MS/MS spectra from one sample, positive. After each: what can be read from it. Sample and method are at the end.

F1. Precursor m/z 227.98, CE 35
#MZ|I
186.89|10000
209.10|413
Likely inorganic or metal-containing ion. (p = 0.65). tR 5.7 min.

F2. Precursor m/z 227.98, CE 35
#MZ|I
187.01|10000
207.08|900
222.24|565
Likely inorganic or metal-containing ion. This scan alone may not settle the call. (p = 0.78). tR 8.0 min.

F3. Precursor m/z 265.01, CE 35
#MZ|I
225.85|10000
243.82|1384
Likely inorganic or metal-containing ion. This scan alone may not settle the call. (p = 0.78). tR 9.3 min.

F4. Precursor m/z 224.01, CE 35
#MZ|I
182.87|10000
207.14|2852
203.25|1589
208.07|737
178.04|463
Likely inorganic or metal-containing ion. This scan alone may not settle the call. (p = 0.78). tR 7.4 min.

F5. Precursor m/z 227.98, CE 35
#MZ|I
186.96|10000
Likely inorganic or metal-containing ion. (p = 0.65). tR 6.6 min.

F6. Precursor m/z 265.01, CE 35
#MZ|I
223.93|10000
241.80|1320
Likely inorganic or metal-containing ion. This scan alone may not settle the call. (p = 0.78). tR 9.3 min.

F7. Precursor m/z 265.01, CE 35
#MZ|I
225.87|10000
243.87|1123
Likely inorganic or metal-containing ion. This scan alone may not settle the call. (p = 0.78). tR 9.3 min.

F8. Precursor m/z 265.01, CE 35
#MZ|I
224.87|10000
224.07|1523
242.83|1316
Likely inorganic or metal-containing ion. (p = 0.65). tR 9.3 min.

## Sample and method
Listed for the study as a whole: food metagenome, blank sample
Mass spectrometer: LTQ-FT (Thermo Fisher Scientific)
This injection: organism: food metagenome; food: Liquid milk
Project: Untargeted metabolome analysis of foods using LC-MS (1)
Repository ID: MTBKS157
